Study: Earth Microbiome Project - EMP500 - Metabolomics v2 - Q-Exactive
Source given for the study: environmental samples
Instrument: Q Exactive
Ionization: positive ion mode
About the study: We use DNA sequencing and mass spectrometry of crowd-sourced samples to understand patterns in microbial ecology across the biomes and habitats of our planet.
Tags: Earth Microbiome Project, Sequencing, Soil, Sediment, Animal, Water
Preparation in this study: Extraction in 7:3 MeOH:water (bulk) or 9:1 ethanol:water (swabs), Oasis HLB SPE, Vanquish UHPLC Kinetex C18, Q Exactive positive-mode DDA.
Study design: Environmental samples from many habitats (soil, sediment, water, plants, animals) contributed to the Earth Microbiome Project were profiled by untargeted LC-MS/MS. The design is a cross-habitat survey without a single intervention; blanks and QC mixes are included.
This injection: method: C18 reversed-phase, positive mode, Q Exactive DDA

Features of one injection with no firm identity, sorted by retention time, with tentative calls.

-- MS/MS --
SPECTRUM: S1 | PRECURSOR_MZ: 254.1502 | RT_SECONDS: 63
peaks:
81.0699 / 11.5 (C6H9+)
95.0602 / 4.0 (C5H7N2+)
105.0699 / 30.8 (C8H9+)
110.0714 / 100.0 (C5H8N3+)
146.0965 / 4.3 (C10H12N+)
146.9931 / 6.3
156.0769 / 92.7 (C6H10N3O2+ (C6H10O lost))
165.0661 / 5.5 (C8H9N2O2+ (C4H11NO lost))
172.0755 / 4.4 (C11H10NO+ (CH10N2O2 lost))
190.0869 / 3.6
208.1445 / 13.8 (C11H18N3O+ (CH2O2 lost))
210.0893 / 8.4
236.1277 / 61.0
254.1489 / 26.7 (C12H20N3O3+ (precursor))
Result: Likely 2-(hexanoylamino)-3-(1H-imidazol-5-yl)propanoic acid, CCCCCC(=O)NC(Cc1cnc[nH]1)C(=O)O or a close isomer (C12H19N3O3, [M+H]+). Confidence 0.85.
Possible structures for C12H19N3O3 [M+H]+ (probability): 2-(hexanoylamino)-3-(1H-imidazol-5-yl)propanoic acid, CCCCCC(=O)NC(Cc1cnc[nH]1)C(=O)O 0.35; His-C6:0, CCCCCC(=O)NC(Cc1ncc[nH]1)C(=O)O 0.04; other 0.61

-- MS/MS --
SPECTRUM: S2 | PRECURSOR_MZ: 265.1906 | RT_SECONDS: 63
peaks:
84.0809 / 100.0 (C5H10N+)
86.0965 / 18.4 (C5H12N+)
91.0542 / 35.6 (C7H7+)
122.0713 / 31.6
128.0403 / 6.5
129.1022 / 94.5 (C6H13N2O+)
130.0862 / 38.7 (C6H12NO2+)
144.0475 / 8.3
147.1129 / 18.0 (C6H15N2O2+)
164.1069 / 27.1 (C10H14NO+)
202.1225 / 7.1 (C13H16NO+ (C2H9NO lost))
247.1017 / 12.3
247.1443 / 9.7
265.1912 / 40.7 (C15H25N2O2+ (precursor))
Result: Best ion formula, uncertain: C15H25N2O2+. This scan alone may not settle the call. Confidence 0.77.

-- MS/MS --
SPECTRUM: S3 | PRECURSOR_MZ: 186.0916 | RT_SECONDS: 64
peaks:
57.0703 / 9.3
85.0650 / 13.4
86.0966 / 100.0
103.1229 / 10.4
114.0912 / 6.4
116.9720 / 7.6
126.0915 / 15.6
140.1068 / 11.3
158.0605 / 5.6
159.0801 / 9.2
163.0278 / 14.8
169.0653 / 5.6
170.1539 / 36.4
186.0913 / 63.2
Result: Best ion formula, uncertain: C12H12NO+.
